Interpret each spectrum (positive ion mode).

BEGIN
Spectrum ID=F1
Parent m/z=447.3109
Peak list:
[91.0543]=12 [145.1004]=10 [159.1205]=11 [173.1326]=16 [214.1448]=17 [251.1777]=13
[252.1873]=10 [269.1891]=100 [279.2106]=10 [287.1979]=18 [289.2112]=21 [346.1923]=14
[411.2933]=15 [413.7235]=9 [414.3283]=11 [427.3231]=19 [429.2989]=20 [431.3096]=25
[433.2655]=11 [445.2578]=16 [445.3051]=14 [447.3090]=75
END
Best ion formula, uncertain: C27H43O5+. Retention time: 6.0 min.

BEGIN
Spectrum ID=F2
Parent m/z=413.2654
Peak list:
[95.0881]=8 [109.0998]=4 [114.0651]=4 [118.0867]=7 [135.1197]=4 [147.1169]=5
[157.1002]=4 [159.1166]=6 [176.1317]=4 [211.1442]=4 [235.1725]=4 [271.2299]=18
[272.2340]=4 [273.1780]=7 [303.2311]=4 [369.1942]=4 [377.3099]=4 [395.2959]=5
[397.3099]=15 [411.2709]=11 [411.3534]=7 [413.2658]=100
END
Ion formula C24H38NaO4+; adduct and structure open. This ion alone may not settle the call. Retention time: 5.9 min.

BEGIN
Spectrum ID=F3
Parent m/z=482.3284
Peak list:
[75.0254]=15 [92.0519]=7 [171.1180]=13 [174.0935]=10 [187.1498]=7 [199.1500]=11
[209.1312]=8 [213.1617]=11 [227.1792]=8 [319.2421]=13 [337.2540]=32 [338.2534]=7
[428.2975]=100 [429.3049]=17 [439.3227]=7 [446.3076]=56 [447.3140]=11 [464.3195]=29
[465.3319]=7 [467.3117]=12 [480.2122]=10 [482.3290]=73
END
Tentatively CSCCNC(=O)CCC(C)C1CCC2C3C(O)CC4CC(O)CCC4(C)C3CC(O)C12C or a related isomer (C27H47NO4S, [M+H]+). Class: Steroids and steroid derivatives. Retention time: 5.8 min.
Ranked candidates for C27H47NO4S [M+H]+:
CSCCNC(=O)CCC(C)C1CCC2C3C(O)CC4CC(O)CCC4(C)C3CC(O)C12C (0.41)
CSCCNC(=O)CCC(C)C1CCC2C3C(O)C(O)C4CC(O)CCC4(C)C3CCC12C (0.12)
something else (0.47)
Peak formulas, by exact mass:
75.0254 C3H7S+
92.0519 C3H10NS+
227.1792 C17H23+
319.2421 C24H31+
337.2540 C24H33O+
428.2975 C27H42NOS+ (3 H2O lost)
429.3049 C24H45O4S+ (C3H3N lost)
439.3227 C26H47O3S+ (HNCO lost)
446.3076 C27H44NO2S+ (2 H2O lost)
464.3195 C27H46NO3S+ (H2O lost)
482.3290 precursor

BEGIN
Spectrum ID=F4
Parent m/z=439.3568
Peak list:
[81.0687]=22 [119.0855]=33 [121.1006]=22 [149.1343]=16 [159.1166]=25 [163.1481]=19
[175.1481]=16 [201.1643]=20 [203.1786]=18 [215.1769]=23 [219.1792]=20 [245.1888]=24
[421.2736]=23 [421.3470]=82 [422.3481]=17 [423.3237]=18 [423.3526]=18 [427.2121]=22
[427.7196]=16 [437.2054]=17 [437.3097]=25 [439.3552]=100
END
Ion formula C30H47O2+; adduct and structure open. Retention time: 5.9 min.

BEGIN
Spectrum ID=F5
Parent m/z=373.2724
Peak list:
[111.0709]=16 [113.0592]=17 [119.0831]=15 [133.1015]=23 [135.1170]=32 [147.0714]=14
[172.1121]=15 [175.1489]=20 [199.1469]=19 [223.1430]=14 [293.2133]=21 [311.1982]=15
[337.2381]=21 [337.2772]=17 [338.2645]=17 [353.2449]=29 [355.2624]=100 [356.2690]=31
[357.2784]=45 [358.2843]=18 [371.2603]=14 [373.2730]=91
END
Ion formula C24H37O3+; adduct and structure open. A better scan would help confirm this. Retention time: 6.0 min.

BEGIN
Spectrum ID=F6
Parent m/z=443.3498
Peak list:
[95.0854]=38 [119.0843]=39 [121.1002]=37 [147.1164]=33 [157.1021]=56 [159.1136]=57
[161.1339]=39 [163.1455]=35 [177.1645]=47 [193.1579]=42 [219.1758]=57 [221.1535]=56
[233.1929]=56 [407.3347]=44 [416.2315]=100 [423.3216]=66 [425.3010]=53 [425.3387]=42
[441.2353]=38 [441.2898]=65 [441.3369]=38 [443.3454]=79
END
Mass differences fit H2O to 425.3387. Fragments with one fitting formula: 147.1164 C11H15+, 95.0854 C7H11+. Retention time: 6.0 min.

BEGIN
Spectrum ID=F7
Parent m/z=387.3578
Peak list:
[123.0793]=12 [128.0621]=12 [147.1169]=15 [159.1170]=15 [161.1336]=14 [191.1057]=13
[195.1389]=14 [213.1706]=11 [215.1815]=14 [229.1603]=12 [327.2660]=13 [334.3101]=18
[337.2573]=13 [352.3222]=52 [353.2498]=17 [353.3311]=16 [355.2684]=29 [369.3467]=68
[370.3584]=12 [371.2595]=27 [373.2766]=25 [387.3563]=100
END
Best ion formula, uncertain: C22H47N2O3+. A better scan would help confirm this. Retention time: 6.0 min.

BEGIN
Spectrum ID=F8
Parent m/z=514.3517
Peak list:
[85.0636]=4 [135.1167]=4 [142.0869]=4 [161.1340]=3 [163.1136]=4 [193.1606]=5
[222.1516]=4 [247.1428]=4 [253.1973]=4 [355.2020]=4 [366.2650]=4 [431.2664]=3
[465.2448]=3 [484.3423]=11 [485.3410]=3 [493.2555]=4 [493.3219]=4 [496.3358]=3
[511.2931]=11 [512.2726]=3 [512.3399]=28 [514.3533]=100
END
Best ion formula, uncertain: C31H48NO5+. This ion alone may not settle the call. Retention time: 6.0 min.

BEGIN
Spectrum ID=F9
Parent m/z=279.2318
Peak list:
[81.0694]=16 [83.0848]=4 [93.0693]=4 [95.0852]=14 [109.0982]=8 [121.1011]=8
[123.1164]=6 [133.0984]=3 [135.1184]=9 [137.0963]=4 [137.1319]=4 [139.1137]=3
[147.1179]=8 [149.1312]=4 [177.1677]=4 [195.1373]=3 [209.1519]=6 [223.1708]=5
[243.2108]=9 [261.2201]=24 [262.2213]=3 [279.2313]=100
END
Ion formula C18H31O2+; adduct and structure open. Retention time: 6.1 min.

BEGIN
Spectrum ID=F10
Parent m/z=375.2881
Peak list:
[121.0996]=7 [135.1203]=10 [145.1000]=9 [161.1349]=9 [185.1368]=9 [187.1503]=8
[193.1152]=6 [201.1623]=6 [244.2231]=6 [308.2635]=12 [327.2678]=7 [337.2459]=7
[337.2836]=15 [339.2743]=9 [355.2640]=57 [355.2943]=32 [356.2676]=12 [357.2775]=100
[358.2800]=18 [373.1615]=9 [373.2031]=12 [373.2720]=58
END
Best ion formula, uncertain: C24H39O3+. Retention time: 5.9 min.

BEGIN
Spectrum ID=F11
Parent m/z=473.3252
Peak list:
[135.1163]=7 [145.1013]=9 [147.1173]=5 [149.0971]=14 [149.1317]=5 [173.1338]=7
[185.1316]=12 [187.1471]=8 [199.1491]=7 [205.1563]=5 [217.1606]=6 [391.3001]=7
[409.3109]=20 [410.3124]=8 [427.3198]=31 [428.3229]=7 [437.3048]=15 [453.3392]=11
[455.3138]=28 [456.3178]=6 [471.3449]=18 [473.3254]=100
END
C29H45O5+; most likely C29H44O5 as [M+H]+. No structure assigned. Retention time: 5.9 min.
Peak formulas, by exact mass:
135.1163 C10H15+
145.1013 C11H13+
147.1173 C11H15+
149.0971 C10H13O+
149.1317 C11H17+
185.1316 C14H17+
199.1491 C15H19+
391.3001 C28H39O+ (CH6O4 lost)
409.3109 C28H41O2+ (CH2O2 + H2O lost)
427.3198 C28H43O3+ (CH2O2 lost)
437.3048 C29H41O3+ (2 H2O lost)
455.3138 C29H43O4+ (H2O lost)
473.3254 precursor

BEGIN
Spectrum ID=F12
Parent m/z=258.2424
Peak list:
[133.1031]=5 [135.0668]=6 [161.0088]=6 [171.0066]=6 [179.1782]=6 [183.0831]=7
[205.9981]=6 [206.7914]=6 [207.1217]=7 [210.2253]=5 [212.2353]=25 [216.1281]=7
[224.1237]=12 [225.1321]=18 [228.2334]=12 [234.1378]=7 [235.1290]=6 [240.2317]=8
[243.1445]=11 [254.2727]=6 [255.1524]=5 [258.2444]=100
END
Mass differences fit H2O to 240.2317. Retention time: 5.9 min.

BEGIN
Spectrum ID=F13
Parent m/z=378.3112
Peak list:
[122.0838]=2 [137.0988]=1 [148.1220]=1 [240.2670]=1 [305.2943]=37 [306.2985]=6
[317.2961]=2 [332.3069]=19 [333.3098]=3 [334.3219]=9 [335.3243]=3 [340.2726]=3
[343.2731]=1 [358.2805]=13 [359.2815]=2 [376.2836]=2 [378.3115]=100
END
Mass differences fit CO2 to 334.3219, CH2O2 to 332.3069. Retention time: 6.1 min.

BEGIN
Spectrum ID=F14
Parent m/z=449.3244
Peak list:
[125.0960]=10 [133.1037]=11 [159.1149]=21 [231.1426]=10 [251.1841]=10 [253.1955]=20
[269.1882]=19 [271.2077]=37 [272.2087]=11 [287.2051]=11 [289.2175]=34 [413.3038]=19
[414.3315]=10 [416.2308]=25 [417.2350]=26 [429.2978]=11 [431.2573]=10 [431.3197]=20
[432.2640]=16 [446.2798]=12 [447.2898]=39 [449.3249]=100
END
Best ion formula, uncertain: C27H45O5+. A better scan would help confirm this. Retention time: 6.0 min.

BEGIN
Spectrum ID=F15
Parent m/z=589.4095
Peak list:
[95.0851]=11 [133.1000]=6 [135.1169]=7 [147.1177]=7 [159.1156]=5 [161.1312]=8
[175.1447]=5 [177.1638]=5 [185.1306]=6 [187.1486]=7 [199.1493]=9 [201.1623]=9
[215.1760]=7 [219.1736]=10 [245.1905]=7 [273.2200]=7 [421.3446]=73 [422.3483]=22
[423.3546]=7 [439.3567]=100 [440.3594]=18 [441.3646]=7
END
C35H57O7+; most likely C35H56O7 as [M+H]+. No structure assigned. Retention time: 5.9 min.
Peak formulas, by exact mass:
95.0851 C7H11+
135.1169 C10H15+
147.1177 C11H15+
177.1638 C13H21+
187.1486 C14H19+
219.1736 C15H23O+
245.1905 C17H25O+
421.3446 C30H45O+
439.3567 C30H47O2+

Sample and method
Organism or sample type: Mus musculus
Instrument: maXis
Preparation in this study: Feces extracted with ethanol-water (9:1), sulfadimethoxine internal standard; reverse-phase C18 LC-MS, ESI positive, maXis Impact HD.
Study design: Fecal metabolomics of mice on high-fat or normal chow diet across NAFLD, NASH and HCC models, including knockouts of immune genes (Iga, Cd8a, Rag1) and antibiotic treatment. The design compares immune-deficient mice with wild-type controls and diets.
Sample metadata: material: feces; extract: ethanol-water (9:1); health: no IgA; time: 4 months; antibiotics: none; strain: FVB; treatment: normal chow diet; method: reverse phase C18, ESI positive, maXis Impact HD
Data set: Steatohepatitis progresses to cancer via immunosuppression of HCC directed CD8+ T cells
